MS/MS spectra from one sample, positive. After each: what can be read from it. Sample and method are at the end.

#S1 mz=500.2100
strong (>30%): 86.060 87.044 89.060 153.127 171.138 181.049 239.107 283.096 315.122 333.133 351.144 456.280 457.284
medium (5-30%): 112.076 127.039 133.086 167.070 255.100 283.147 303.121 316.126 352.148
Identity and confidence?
Ion formula C23H34NO11+; adduct and structure open. tR 1.8 min.
Assigned peaks: 351.144 C18H23O7+; 333.133 C18H21O6+; 303.121 C17H19O5+; 255.100 C16H15O3+; 239.107 C16H15O2+; 181.049 C9H9O4+; 171.138 C10H19O2+; 167.070 C9H11O3+; 153.127 C10H17O+; 127.039 C6H7O3+; 89.060 C4H9O2+; 87.044 C4H7O2+

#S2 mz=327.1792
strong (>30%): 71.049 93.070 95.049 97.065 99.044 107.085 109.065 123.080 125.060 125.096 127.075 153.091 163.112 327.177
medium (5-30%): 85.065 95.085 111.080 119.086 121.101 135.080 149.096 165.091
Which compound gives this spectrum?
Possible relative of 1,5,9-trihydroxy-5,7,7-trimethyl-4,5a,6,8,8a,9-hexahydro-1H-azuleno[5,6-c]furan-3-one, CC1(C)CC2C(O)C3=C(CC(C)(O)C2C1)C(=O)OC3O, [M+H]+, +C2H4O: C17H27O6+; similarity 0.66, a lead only. Ranked ion formulas (unconfirmed): C17H27O6+, score 0.89. If C17H27O6+: fragment formulas: 165.091 C10H13O2+, 163.112 C11H15O+, 153.091 C9H13O2+, 127.075 C7H11O2+, 125.060 C7H9O2+, 119.086 C9H11+, 111.080 C7H11O+, 109.065 C7H9O+, 107.085 C8H11+, 99.044 C5H7O2+, 97.065 C6H9O+, 95.085 C7H11+, 95.049 C6H7O+, 93.070 C7H9+, 85.065 C5H9O+, 71.049 C4H7O+. tR 1.8 min.

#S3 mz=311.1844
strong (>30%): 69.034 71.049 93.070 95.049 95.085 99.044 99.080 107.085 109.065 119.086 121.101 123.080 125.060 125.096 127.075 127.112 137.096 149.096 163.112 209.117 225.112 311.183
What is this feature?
Best ion formula, uncertain: C15H28NaO5+. This ion alone may not settle the call. tR 1.8 min.
Assigned peaks: 311.183 C15H28NaO5+ (precursor); 209.117 C12H17O3+; 163.112 C11H15O+; 137.096 C9H13O+; 127.112 C8H15O+; 127.075 C7H11O2+; 125.060 C7H9O2+; 119.086 C9H11+; 109.065 C7H9O+; 107.085 C8H11+; 99.080 C6H11O+; 99.044 C5H7O2+; 95.085 C7H11+; 95.049 C6H7O+; 93.070 C7H9+; 71.049 C4H7O+; 69.034 C4H5O+

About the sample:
Source: Homo sapiens
MS platform: Q Exactive
Study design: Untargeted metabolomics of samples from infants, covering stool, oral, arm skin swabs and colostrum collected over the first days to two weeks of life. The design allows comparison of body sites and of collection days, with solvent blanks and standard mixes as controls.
Run details: material: oral cavity swab; time: day 1; extract: ethanol-water (9:1); method: C18 reverse phase, positive ESI, Q Exactive
Repository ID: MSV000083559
